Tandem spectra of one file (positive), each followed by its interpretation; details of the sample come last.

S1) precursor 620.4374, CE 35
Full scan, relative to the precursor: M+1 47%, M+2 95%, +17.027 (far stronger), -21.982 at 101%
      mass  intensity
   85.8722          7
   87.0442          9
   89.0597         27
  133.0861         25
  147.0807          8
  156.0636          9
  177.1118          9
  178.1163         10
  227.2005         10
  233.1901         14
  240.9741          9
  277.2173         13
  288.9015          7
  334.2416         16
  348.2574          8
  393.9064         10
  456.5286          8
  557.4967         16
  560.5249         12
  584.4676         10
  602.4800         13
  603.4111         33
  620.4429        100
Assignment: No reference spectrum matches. No confident formula. Losses from the precursor: NH3 to 603.4111. Low-mass fragments fit 89.0597 C4H9O2+, 87.0442 C4H7O2+. Commonly read as 89.0597 (polyethylene glycol unit), though other structures fit. Retention 268 s.

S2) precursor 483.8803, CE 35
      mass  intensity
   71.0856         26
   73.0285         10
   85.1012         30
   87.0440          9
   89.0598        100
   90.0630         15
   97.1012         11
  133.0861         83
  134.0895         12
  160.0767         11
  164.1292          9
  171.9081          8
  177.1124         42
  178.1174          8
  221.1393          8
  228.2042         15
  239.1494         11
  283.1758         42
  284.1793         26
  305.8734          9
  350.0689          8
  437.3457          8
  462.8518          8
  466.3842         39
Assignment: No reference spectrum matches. No confident formula. Low-mass fragments fit 97.1012 C7H13+, 89.0598 C4H9O2+, 87.0440 C4H7O2+, 85.1012 C6H13+, 73.0285 C3H5O2+, 71.0856 C5H11+. Commonly read as 89.0598 (polyethylene glycol unit), though other structures fit. The spectrum may be mixed. Retention 269 s.

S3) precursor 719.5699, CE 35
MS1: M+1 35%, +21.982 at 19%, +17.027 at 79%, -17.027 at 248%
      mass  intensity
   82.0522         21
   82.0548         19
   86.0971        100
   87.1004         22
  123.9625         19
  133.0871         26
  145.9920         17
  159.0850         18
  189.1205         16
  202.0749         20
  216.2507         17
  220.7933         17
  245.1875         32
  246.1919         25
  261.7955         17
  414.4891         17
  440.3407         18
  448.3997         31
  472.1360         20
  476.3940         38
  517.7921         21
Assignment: Ion formula probably C39H80N2O7P+. A better scan would help confirm this. Retention 267 s.

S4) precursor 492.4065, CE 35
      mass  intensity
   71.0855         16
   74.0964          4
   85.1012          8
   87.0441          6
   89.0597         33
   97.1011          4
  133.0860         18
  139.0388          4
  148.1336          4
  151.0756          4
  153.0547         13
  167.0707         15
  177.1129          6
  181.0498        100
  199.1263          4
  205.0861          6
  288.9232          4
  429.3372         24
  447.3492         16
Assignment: Ion formula probably C30H54NO4+. This spectrum alone may not be enough to confirm it. Estimated probability 0.59. The spectrum may be mixed. Retention 267 s.
Assigned peaks: 71.0855: C5H11+; 85.1012: C6H13+; 87.0441: C4H7O2+; 139.0388: C7H7O3+; 153.0547: C8H9O3+; 167.0707: C9H11O3+; 181.0498: C9H9O4+; 205.0861: C12H13O3+; 429.3372: C28H45O3+ loss of C2H9NO

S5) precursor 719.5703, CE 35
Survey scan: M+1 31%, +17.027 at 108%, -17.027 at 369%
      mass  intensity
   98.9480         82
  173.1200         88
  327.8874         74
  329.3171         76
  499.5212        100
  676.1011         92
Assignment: Ion formula probably C39H80N2O7P+. Retention 269 s.
Assigned peaks: 329.3171: C19H41N2O2+; 499.5212: C31H67N2O2+

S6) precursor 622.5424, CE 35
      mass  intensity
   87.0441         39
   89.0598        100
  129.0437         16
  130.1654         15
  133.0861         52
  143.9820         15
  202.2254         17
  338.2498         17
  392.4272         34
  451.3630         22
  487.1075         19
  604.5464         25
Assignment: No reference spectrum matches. No confident formula. Low-mass fragments fit 89.0598 C4H9O2+, 87.0441 C4H7O2+. Commonly read as 89.0598 (polyethylene glycol unit), though other structures fit. The spectrum may be mixed. Retention 267 s.

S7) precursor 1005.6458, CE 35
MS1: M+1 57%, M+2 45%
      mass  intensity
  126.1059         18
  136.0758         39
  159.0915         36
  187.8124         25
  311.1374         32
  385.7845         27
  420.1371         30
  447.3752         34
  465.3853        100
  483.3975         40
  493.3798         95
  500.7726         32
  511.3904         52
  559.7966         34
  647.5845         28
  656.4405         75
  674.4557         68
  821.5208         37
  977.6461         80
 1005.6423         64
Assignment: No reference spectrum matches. No confident formula. Low-mass fragments fit 159.0915 C10H11N2+, 136.0758 C8H10NO+. Commonly read as 159.0915 (tryptophan immonium), 136.0758 (tyrosine immonium), though other structures fit. Retention 268 s.

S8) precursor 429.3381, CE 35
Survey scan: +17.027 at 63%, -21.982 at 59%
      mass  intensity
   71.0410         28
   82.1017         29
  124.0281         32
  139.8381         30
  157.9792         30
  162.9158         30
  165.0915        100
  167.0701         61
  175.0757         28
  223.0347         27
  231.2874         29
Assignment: Ion formula probably C28H45O3+. A better scan would help confirm this. Retention 269 s.

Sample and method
Source: Homo sapiens
Instrument: Obitrap ID-X Tribrid
Method: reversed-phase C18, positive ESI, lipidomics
Material: tibial bone
Time: 219 days post-mortem
Decomposition stage: Skeletonised
Clinical group: deceased body donor
Dataset: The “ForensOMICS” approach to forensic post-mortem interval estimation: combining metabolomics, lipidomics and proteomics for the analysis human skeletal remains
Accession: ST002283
